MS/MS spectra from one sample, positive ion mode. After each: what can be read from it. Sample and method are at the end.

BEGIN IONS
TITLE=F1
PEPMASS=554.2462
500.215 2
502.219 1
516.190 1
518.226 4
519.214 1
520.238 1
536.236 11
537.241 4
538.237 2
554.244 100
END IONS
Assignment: Losses from the precursor: H2O to 536.236, 2 H2O to 518.226, 3 H2O to 500.215. It comes off at 4.3 min.

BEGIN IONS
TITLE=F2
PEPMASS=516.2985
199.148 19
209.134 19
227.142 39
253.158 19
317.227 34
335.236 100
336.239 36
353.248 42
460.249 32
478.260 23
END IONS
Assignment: Likely Taurocholic acid, CC(CCC(=O)NCCS(=O)(=O)O)C1CCC2C3C(O)CC4CC(O)CCC4(C)C3CC(O)C12C or a close isomer (C26H45NO7S, [M+H]+). Class: Steroids and steroid derivatives. It comes off at 4.0 min.
Peak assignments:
  199.148 C15H19+
  209.134 C13H21S+
  227.142 C16H19O+
  253.158 C18H21O+
  335.236 C24H31O+
Ranked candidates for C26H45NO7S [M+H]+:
  Taurocholic acid, CC(CCC(=O)NCCS(=O)(=O)O)C1CCC2C3C(O)CC4CC(O)CCC4(C)C3CC(O)C12C (6%)
  CC(CCC(=O)NCCS(=O)(=O)O)C1CCC2C3(O)CCC4CC(O)CCC4(C)C3CC(O)C12C (6%)
  CC(CCC(=O)O)C1CCC2C3C(O)CC4CC(O)CC(S(=O)(=O)CCN)C4(C)C3CC(O)C12C (6%)
  other (82%)

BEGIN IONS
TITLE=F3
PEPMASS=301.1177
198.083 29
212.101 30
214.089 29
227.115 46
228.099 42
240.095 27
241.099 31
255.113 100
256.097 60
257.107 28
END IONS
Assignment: Likely formula C16H16N2O4 ([M+H]+, ion C16H17N2O4+). It comes off at 3.4 min.

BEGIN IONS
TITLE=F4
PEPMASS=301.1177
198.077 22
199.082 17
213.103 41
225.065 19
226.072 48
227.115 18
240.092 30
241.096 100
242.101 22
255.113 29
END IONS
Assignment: Likely formula C16H16N2O4 ([M+H]+, ion C16H17N2O4+). It comes off at 3.7 min.
Peak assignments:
  198.077 C9H12NO4+
  213.103 C13H13N2O+ (loss of C3H4O3)
  225.065 C13H9N2O2+ (loss of C3H8O2)
  241.096 C14H13N2O2+ (loss of C2H4O2)
  255.113 C15H15N2O2+ (loss of CH2O2)

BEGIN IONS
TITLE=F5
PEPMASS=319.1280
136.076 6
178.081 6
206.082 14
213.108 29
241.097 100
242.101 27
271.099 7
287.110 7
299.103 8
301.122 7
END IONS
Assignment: Likely formula C16H18N2O5 ([M+H]+, ion C16H19N2O5+). It comes off at 4.0 min.
Peak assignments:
  136.076 C8H10NO+
  206.082 C11H12NO3+
  241.097 C14H13N2O2+ (loss of C2H6O3)

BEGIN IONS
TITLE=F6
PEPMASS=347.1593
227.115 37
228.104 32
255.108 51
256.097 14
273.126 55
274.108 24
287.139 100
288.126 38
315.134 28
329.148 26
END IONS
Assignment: Likely formula C18H22N2O5 ([M+H]+, ion C18H23N2O5+). It comes off at 2.9 min.
Peak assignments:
  256.097 C15H14NO3+ (loss of C3H9NO2)
  274.108 C15H16NO4+ (loss of C3H7NO)
  287.139 C16H19N2O3+ (loss of C2H4O2)
  315.134 C17H19N2O4+ (loss of CH4O)
  329.148 C18H21N2O4+ (loss of H2O)

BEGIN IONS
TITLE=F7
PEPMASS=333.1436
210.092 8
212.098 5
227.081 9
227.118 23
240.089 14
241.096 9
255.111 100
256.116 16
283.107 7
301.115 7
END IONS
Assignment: Likely formula C17H20N2O5 ([M+H]+, ion C17H21N2O5+). It comes off at 3.6 min.
Peak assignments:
  210.092 C14H12NO+
  227.081 C13H11N2O2+
  227.118 C14H15N2O+
  241.096 C14H13N2O2+ (loss of C3H8O3)
  255.111 C15H15N2O2+ (loss of C2H6O3)
  283.107 C16H15N2O3+ (loss of CH6O2)
  301.115 C16H17N2O4+ (loss of CH4O)

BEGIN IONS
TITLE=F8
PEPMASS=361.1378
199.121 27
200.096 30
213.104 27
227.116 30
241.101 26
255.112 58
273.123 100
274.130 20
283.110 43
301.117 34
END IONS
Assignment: Likely formula C18H20N2O6 ([M+H]+, ion C18H21N2O6+). It comes off at 3.1 min.
Peak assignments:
  199.121 C13H15N2+
  227.116 C14H15N2O+
  255.112 C15H15N2O2+
  273.123 C15H17N2O3+ (loss of C3H4O3)
  301.117 C16H17N2O4+ (loss of C2H4O2)

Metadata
Source given for the study: animalia
Mass spectrometer: maXis
Preparation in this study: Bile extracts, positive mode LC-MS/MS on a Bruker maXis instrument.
Material: bile
Method: positive mode LC-MS/MS, maXis
Dataset: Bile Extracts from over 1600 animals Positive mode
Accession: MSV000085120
